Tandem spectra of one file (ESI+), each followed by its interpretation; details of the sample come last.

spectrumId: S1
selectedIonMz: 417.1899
417.190, 100 C23H29O7+ (precursor)
399.178, 13
339.160, 11 C21H23O4+
385.168, 9
311.164, 7 C20H23O3+
357.169, 7 C21H25O5+
371.185, 7 C22H27O5+
279.138, 6 C19H19O2+
157.102, 6 C12H13+
119.086, 6 C9H11+
353.175, 6 C22H25O4+
109.065, 6 C7H9O+
173.097, 6 C12H13O+
311.129, 5 C19H19O4+
293.154, 5 C20H21O2+
325.144, 5 C20H21O4+
209.133, 5 C16H17+
241.124, 5
367.154, 5 C22H23O5+
93.070, 5 C7H9+
185.097, 5 C13H13O+
223.148, 5 C17H19+
-> Ion formula C23H29O7+; adduct and structure open. This scan alone may not settle the call. Estimated probability 0.91. tR 7.7 min.

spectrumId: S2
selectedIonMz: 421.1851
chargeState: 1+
421.184, 100 C22H29O8+ (precursor)
343.154, 18 C20H23O5+
389.160, 16 C21H25O7+
403.170, 15
283.133, 14 C18H19O3+
297.149, 14 C19H21O3+
241.122, 13 C16H17O2+
255.138, 13 C17H19O2+
311.127, 13 C19H19O4+
375.179, 13
371.149, 11 C21H23O6+
315.159, 11 C19H23O4+
329.138, 11 C19H21O5+
227.107, 11 C15H15O2+
301.144, 10 C18H21O4+
269.154, 10 C18H21O2+
361.165, 10 C20H25O6+
325.144, 9 C20H21O4+
211.112, 9 C15H15O+
171.117, 9 C13H15+
223.113, 9
311.165, 9 C20H23O3+
-> Ion C22H29O8+, likely [M+H]+ of C22H28O8; structure open. Estimated probability 0.88. tR 7.6 min.

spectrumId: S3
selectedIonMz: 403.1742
403.173, 100 C22H27O7+ (precursor)
385.162, 9
283.133, 9 C18H19O3+
237.128, 8 C17H17O+
385.207, 8
325.181, 8 C21H25O3+
357.207, 7
371.147, 7
255.139, 7 C17H19O2+
209.133, 7 C16H17+
279.138, 6 C19H19O2+
297.149, 6 C19H21O3+
119.085, 6 C9H11+
307.133, 6 C20H19O3+
339.196, 6
353.176, 6
343.154, 6 C20H23O5+
171.117, 5 C13H15+
343.191, 5
159.117, 5 C12H15+
311.164, 5 C20H23O3+
195.117, 5 C15H15+
-> Ion formula probably C22H27O7+. This scan alone may not settle the call. Estimated probability 0.71. tR 8.0 min.

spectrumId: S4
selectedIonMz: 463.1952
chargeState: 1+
463.195, 100 C24H31O9+ (precursor)
445.186, 11 C24H29O8+
109.065, 8 C7H9O+
431.171, 8 C23H27O8+
297.149, 8 C19H21O3+
283.133, 8 C18H19O3+
367.154, 8 C22H23O5+
385.164, 7 C22H25O6+
279.138, 7 C19H19O2+
413.159, 7 C23H25O7+
339.159, 7 C21H23O4+
325.180, 7 C21H25O3+
265.122, 7 C18H17O2+
267.138, 7 C18H19O2+
343.154, 7 C20H23O5+
241.123, 6 C16H17O2+
403.174, 6
119.086, 6 C9H11+
353.139, 6 C21H21O5+
107.085, 6 C8H11+
417.191, 6 C23H29O7+
371.148, 6 C21H23O6+
-> Ion formula probably C24H31O9+. Estimated probability 0.54. tR 7.5 min.

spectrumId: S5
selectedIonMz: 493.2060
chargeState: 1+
493.208, 100 C25H33O10+ (precursor)
461.177, 14
133.101, 10 C10H13+
157.102, 10 C12H13+
187.112, 9 C13H15O+
189.091, 8 C12H13O2+
167.070, 8 C9H11O3+
173.096, 8 C12H13O+
281.118, 8 C18H17O3+
121.102, 8 C9H13+
255.138, 7 C17H19O2+
187.075, 7 C12H11O2+
295.133, 7 C19H19O3+
109.065, 7 C7H9O+
215.107, 7 C14H15O2+
267.137, 7 C18H19O2+
383.187, 7
119.085, 7 C9H11+
293.154, 7 C20H21O2+
203.107, 7 C13H15O2+
191.106, 7 C12H15O2+
401.160, 6 C22H25O7+
-> Ion formula probably C25H33O10+. This scan alone may not settle the call. Estimated probability 0.80. tR 7.9 min.

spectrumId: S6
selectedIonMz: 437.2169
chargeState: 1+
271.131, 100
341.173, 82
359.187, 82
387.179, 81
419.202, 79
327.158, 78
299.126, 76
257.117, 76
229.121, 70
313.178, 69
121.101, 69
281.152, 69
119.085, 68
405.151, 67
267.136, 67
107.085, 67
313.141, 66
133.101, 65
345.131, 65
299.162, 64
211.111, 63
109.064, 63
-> Ion formula probably C23H33O8+. tR 8.0 min.

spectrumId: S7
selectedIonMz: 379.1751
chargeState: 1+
379.174, 100 C20H27O7+ (precursor)
301.144, 44 C18H21O4+
241.123, 39
273.149, 33 C17H21O3+
361.164, 31 C20H25O6+
199.111, 30 C14H15O+
283.133, 30 C18H19O3+
171.117, 28 C13H15+
347.148, 27 C19H23O6+
259.133, 26 C16H19O3+
213.127, 26 C15H17O+
283.169, 25 C19H23O2+
319.155, 24 C18H23O5+
315.159, 24 C19H23O4+
269.153, 24 C18H21O2+
227.107, 23 C15H15O2+
231.138, 23 C15H19O2+
361.203, 23
333.170, 22 C19H25O5+
157.102, 22 C12H13+
287.128, 22 C17H19O4+
119.086, 22 C9H11+
-> Ion C20H27O7+, likely [M+H]+ of C20H26O7; structure open. Estimated probability 0.88. tR 8.1 min.

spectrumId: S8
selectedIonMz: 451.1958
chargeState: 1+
373.164, 100 C21H25O6+
419.171, 92 C22H27O8+
433.184, 72
295.133, 72
313.143, 68 C19H21O4+
401.157, 65
299.128, 63 C18H19O4+
281.117, 61
341.138, 60 C20H21O5+
267.139, 59
327.159, 57 C20H23O4+
355.154, 56 C21H23O5+
243.102, 53 C15H15O3+
171.117, 52 C13H15+
391.175, 52 C21H27O7+
285.149, 52 C18H21O3+
359.149, 51 C20H23O6+
225.128, 51 C16H17O+
211.111, 50 C15H15O+
341.176, 49
387.179, 49
285.113, 48 C17H17O4+
-> Ion formula probably C23H31O9+. Estimated probability 0.72. tR 7.4 min.

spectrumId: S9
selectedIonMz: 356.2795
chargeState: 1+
356.282, 100 C20H38NO4+ (precursor)
123.117, 23 C9H15+
140.143, 13 C9H18N+
81.070, 12 C6H9+
321.171, 7
339.183, 6
84.081, 5 C5H10N+
293.176, 5
339.145, 5
307.156, 4
293.140, 4
279.125, 4
275.165, 4
261.150, 3
321.134, 3
191.108, 3 C12H15O2+
307.119, 3
217.144, 3 C11H21O4+
233.118, 3
121.102, 3 C9H13+
233.155, 3
303.161, 3
-> Ion C20H38NO4+, likely [M+H]+ of C20H37NO4; structure open. Likely class: Fatty Acyls. This scan alone may not settle the call. Estimated probability 0.92. tR 7.7 min.
Possible structures for C20H37NO4 [M+H]+ (probability): COC(=O)CCCCCCCCC(=O)OC1CC(C)(C)NC(C)(C)C1 (in silico), p=0.18 | something else, p=0.82

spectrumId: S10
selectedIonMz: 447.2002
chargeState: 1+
429.183, 100
309.148, 80 C20H21O3+
267.138, 77 C18H19O2+
387.181, 67 C22H27O6+
145.102, 64 C11H13+
227.107, 61 C15H15O2+
159.081, 57 C11H11O+
183.117, 57 C14H15+
415.176, 57 C23H27O7+
323.165, 57 C21H23O3+
223.112, 56 C16H15O+
369.170, 56 C22H25O5+
327.159, 55 C20H23O4+
355.154, 54 C21H23O5+
157.101, 54 C12H13+
355.192, 52
121.101, 51 C9H13+
119.086, 51 C9H11+
281.154, 50 C19H21O2+
341.174, 49 C21H25O4+
177.091, 48 C11H13O2+
351.158, 47
-> Ion formula C24H31O8+; adduct and structure open. This scan alone may not settle the call. Estimated probability 0.93. tR 8.1 min.

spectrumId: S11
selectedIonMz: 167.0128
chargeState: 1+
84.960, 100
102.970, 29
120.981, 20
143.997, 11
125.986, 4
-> Reads as inorganic or metal-containing ion. Estimated probability 0.80. tR 8.1 min.

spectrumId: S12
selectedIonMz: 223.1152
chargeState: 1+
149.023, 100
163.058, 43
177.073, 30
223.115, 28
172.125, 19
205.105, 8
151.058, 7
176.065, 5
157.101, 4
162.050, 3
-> Ion C13H19OS+, likely [M+H]+ of C13H18OS; structure open. tR 8.0 min.

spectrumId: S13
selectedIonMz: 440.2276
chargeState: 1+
405.193, 100
391.180, 70
373.165, 70 C21H25O6+
345.170, 68 C20H25O5+
423.209, 64
327.160, 61 C20H23O4+
377.198, 60
285.149, 51
313.143, 48 C19H21O4+
299.164, 47 C19H23O3+
331.154, 41 C19H23O5+
267.138, 40
359.188, 39
363.142, 38
387.181, 37 C22H27O6+
271.133, 36
345.133, 35 C19H21O6+
303.123, 33
363.181, 33 C20H27O6+
359.146, 32
391.137, 32
355.155, 32 C21H23O5+
-> Ion C22H34NO8+, likely [M+NH4]+ of C22H30O8; structure open. Estimated probability 0.97. tR 7.7 min.

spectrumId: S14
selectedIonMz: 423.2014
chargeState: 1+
345.170, 100 C20H25O5+
285.149, 94 C18H21O3+
313.144, 89 C19H21O4+
327.159, 88 C20H23O4+
299.164, 80 C19H23O3+
391.180, 75
257.117, 74 C16H17O3+
253.123, 69
243.139, 68
373.163, 68
267.138, 64
229.122, 62 C15H17O2+
211.112, 61 C15H15O+
331.155, 58 C19H23O5+
405.195, 57
171.117, 56 C13H15+
197.132, 56 C15H17+
225.128, 55 C16H17O+
215.108, 55 C14H15O2+
199.112, 54 C14H15O+
299.128, 54
271.133, 52 C17H19O3+
-> Ion C22H31O8+, likely [M+H]+ of C22H30O8; structure open. Estimated probability 0.89. tR 7.8 min.

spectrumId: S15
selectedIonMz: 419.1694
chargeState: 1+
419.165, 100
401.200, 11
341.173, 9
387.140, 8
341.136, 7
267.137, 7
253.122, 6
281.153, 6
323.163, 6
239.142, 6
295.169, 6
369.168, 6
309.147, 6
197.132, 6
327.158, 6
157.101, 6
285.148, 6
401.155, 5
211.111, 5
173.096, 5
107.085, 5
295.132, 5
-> Probably not a sample metabolite as such: calcium adduct ion, CaC16H31N2O8+. Estimated probability 0.60. tR 7.7 min.

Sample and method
Source given for the study: environmental samples
Acquired on: Q Exactive
Study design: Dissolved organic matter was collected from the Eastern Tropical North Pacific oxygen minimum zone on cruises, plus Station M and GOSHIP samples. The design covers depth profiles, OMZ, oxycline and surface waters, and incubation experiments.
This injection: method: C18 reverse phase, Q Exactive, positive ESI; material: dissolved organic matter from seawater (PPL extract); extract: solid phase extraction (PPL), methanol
Study: Lab ETNP 2017 and 2018
MassIVE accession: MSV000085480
